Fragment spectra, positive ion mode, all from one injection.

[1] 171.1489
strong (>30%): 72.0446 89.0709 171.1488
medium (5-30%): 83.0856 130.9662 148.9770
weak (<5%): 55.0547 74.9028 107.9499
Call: [M+H]+ of C9H18N2O; best candidate, uncertain: 3-Cyclohexyl-1,1-dimethylurea, CN(C)C(=O)NC1CCCCC1. Estimated probability 0.58. Elutes at 125 s.
Peak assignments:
- m/z 171.1488 C9H19N2O+ precursor
- m/z 89.0709 C3H9N2O+ loss of C6H10
- m/z 83.0856 C6H11+ loss of C3H8N2O
- m/z 72.0446 C3H6NO+ loss of C6H13N
- m/z 55.0547 C4H7+
Possible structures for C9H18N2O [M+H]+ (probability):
- 3-Cyclohexyl-1,1-dimethylurea, CN(C)C(=O)NC1CCCCC1 (58%)
- something else (42%)

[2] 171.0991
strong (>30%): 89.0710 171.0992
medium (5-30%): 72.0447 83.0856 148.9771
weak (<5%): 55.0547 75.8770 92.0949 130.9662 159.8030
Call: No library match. Formula: undetermined. Elutes at 99 s.

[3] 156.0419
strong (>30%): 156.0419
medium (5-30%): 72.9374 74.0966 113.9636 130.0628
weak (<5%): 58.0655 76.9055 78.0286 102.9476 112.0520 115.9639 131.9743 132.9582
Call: Reads as inorganic or metal-containing ion. A better scan would help confirm this. Estimated probability 0.78. Elutes at 127 s.

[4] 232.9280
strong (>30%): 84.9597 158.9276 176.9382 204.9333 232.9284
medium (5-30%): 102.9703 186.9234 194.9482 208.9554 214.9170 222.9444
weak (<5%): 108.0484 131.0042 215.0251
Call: Reads as inorganic or metal-containing ion. Estimated probability 0.80. Elutes at 144 s.

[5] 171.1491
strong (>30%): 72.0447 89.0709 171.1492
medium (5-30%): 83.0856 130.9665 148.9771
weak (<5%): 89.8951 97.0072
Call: Ion C9H19N2O+, likely [M+H]+ of C9H18N2O; structure open. Estimated probability 0.89. Elutes at 95 s.
Peak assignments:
- m/z 171.1492 C9H19N2O+ precursor
- m/z 89.0709 C3H9N2O+ loss of C6H10
- m/z 83.0856 C6H11+ loss of C3H8N2O
- m/z 72.0447 C3H6NO+ loss of C6H13N
Possible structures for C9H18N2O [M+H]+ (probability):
- 3-Cyclohexyl-1,1-dimethylurea, CN(C)C(=O)NC1CCCCC1 (14%)
- something else (86%)

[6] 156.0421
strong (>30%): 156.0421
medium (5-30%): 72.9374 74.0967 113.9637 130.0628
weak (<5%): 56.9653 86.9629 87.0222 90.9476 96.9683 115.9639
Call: Reads as inorganic or metal-containing ion. A better scan would help confirm this. Estimated probability 0.76. Elutes at 97 s.

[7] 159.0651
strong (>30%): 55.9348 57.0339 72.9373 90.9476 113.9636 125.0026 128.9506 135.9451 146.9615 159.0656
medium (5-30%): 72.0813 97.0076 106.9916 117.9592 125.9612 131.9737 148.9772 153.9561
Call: Best ion formula, uncertain: C7H11O4+. A better scan would help confirm this. Much of the strong signal is not assigned to this ion. Elutes at 123 s.

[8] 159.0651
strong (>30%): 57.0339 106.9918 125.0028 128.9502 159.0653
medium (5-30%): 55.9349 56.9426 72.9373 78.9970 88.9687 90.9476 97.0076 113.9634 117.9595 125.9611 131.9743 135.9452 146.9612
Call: Best ion formula, uncertain: C7H11O4+. A better scan would help confirm this. Elutes at 153 s.

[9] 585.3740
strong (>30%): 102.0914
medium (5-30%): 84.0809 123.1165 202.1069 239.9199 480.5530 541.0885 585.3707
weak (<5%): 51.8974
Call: Best ion formula, uncertain: C30H53N2O9+. Estimated probability 0.69. Elutes at 140 s.
Peak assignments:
- m/z 585.3707 C30H53N2O9+ precursor
- m/z 202.1069 C9H16NO4+
- m/z 123.1165 C9H15+
- m/z 102.0914 C5H12NO+
- m/z 84.0809 C5H10N+
Possible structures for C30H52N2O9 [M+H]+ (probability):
- CC1(C)CC(OC(=O)CCC(=O)OC2CC(C)(C)N(CCOC(=O)CCC(=O)O)C(C)(C)C2)CC(C)(C)N1CCO (in silico) (10%)
- something else (90%)

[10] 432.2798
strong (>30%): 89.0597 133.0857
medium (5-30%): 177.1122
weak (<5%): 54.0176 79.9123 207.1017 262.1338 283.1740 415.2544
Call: [M+NH4]+ of C18H38O10, probably Nonaethylene glycol, OCCOCCOCCOCCOCCOCCOCCOCCOCCO. Estimated probability 0.87. Elutes at 157 s.
Peak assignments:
- m/z 415.2544 C18H39O10+ loss of NH3
- m/z 177.1122 C8H17O4+ (*CCOCCOCCOCCO)
- m/z 133.0857 C6H13O3+ (*CCOCCOCCO)
- m/z 89.0597 C4H9O2+ (*CCOCCO)
Possible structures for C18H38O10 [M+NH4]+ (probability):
- Nonaethylene glycol, OCCOCCOCCOCCOCCOCCOCCOCCOCCO (87%)
- something else (13%)

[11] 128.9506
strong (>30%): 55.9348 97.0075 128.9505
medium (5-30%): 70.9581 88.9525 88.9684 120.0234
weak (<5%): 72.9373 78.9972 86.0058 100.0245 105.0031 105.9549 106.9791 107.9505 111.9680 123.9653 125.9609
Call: Reads as inorganic or metal-containing ion. Estimated probability 0.80. Elutes at 118 s.

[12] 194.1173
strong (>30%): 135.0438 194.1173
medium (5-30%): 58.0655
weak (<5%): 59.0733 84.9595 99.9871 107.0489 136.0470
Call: [M]+ of C11H16NO2; best candidate, uncertain: (4-carboxyphenyl)methyl-trimethylazanium, C[N+](C)(C)Cc1ccc(C(=O)O)cc1. Estimated probability 0.58. Elutes at 124 s.
Peak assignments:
- m/z 194.1173 C11H16NO2+ precursor
- m/z 135.0438 C8H7O2+ loss of C3H9N
- m/z 58.0655 C3H8N+
Possible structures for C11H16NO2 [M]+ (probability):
- (4-carboxyphenyl)methyl-trimethylazanium, C[N+](C)(C)Cc1ccc(C(=O)O)cc1 (58%)
- (3-carboxyphenyl)methyl-trimethylazanium, C[N+](C)(C)Cc1cccc(C(=O)O)c1 (6%)
- something else (36%)

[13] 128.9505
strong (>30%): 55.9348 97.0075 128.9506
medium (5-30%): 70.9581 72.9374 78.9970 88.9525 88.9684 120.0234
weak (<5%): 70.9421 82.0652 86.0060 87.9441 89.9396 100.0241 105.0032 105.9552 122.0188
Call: Reads as inorganic or metal-containing ion. Estimated probability 0.80. Elutes at 158 s.

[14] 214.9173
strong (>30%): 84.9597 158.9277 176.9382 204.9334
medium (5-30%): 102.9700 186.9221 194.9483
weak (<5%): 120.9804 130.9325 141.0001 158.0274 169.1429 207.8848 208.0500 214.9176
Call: Reads as inorganic or metal-containing ion. Estimated probability 0.80. Elutes at 130 s.

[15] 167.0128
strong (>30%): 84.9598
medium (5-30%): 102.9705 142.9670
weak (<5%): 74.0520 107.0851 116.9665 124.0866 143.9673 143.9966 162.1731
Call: Probably not a sample metabolite as such: calcium adduct ion, CaC5H7N2O2+. Estimated probability 0.86. Elutes at 146 s.

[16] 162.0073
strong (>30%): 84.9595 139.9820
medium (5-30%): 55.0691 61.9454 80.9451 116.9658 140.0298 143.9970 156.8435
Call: Reads as inorganic or metal-containing ion. Estimated probability 0.80. Elutes at 148 s.

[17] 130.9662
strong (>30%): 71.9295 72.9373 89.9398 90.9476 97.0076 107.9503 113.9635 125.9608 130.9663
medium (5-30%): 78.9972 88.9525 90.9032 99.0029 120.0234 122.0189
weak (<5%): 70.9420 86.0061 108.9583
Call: Probably not a sample metabolite as such: iron adduct ion, FeC2H5NO2+. Estimated probability 0.97. Elutes at 106 s.

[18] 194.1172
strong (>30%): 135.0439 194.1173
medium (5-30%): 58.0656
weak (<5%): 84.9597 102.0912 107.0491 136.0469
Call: [M]+ of C11H16NO2; best candidate, uncertain: (4-carboxyphenyl)methyl-trimethylazanium, C[N+](C)(C)Cc1ccc(C(=O)O)cc1. Estimated probability 0.58. Elutes at 159 s.
Peak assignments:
- m/z 194.1173 C11H16NO2+ precursor
- m/z 135.0439 C8H7O2+ loss of C3H9N
- m/z 107.0491 C7H7O+ loss of C4H9NO
- m/z 58.0656 C3H8N+
Possible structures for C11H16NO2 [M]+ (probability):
- (4-carboxyphenyl)methyl-trimethylazanium, C[N+](C)(C)Cc1ccc(C(=O)O)cc1 (58%)
- (3-carboxyphenyl)methyl-trimethylazanium, C[N+](C)(C)Cc1cccc(C(=O)O)c1 (6%)
- something else (36%)

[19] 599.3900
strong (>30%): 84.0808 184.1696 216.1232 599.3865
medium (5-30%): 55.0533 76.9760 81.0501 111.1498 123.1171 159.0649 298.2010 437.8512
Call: Best ion formula, uncertain: C27H51N8O7+. A better scan would help confirm this. Estimated probability 0.63. Elutes at 152 s.
Peak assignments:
- m/z 599.3865 C27H51N8O7+ precursor
- m/z 184.1696 C11H22NO+
- m/z 159.0649 C7H11O4+
- m/z 123.1171 C9H15+
- m/z 84.0808 C5H10N+
- m/z 55.0533 C4H7+

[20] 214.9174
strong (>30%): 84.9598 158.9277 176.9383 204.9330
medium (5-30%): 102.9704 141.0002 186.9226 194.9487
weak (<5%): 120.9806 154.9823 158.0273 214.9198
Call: Reads as inorganic or metal-containing ion. Estimated probability 0.80. Elutes at 100 s.

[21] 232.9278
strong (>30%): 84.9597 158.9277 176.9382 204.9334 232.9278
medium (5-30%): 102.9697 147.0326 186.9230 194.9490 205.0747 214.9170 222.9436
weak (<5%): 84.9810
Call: Reads as inorganic or metal-containing ion. Estimated probability 0.80. Elutes at 114 s.

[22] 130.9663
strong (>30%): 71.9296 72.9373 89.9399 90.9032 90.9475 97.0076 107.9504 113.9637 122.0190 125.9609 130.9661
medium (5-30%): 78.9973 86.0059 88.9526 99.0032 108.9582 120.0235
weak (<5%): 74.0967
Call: Probably not a sample metabolite as such: iron adduct ion, FeC2H5NO2+. Estimated probability 0.97. Elutes at 148 s.

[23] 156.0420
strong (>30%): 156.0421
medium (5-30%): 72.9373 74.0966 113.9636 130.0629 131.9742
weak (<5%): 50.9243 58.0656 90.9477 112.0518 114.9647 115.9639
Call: Reads as inorganic or metal-containing ion. A better scan would help confirm this. Estimated probability 0.78. Elutes at 157 s.

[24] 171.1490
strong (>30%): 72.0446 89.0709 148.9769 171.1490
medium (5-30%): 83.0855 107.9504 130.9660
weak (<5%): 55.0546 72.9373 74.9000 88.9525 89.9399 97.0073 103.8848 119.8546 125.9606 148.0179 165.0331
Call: [M+H]+ of C9H18N2O; best candidate, uncertain: 3-Cyclohexyl-1,1-dimethylurea, CN(C)C(=O)NC1CCCCC1. Estimated probability 0.59. Elutes at 156 s.
Peak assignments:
- m/z 171.1490 C9H19N2O+ precursor
- m/z 89.0709 C3H9N2O+ loss of C6H10
- m/z 83.0855 C6H11+ loss of C3H8N2O
- m/z 72.0446 C3H6NO+ loss of C6H13N
Possible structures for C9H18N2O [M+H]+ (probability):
- 3-Cyclohexyl-1,1-dimethylurea, CN(C)C(=O)NC1CCCCC1 (59%)
- something else (41%)

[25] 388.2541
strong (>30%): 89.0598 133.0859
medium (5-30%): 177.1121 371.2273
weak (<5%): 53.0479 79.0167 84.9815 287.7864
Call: [M+NH4]+ of C16H34O9, probably Octaethylene glycol, OCCOCCOCCOCCOCCOCCOCCOCCO. Estimated probability 0.89. Elutes at 147 s.
Peak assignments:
- m/z 371.2273 C16H35O9+ loss of NH3
- m/z 177.1121 C8H17O4+ (*CCOCCOCCOCCO)
- m/z 133.0859 C6H13O3+ (*CCOCCOCCO)
- m/z 89.0598 C4H9O2+ (*CCOCCO)
Possible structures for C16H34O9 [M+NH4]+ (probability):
- Octaethylene glycol, OCCOCCOCCOCCOCCOCCOCCOCCO (89%)
- something else (11%)

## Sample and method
Instrument: Q Exactive
Run type: blank
Dataset: ABX 3D Mouse Plates 22-28
MassIVE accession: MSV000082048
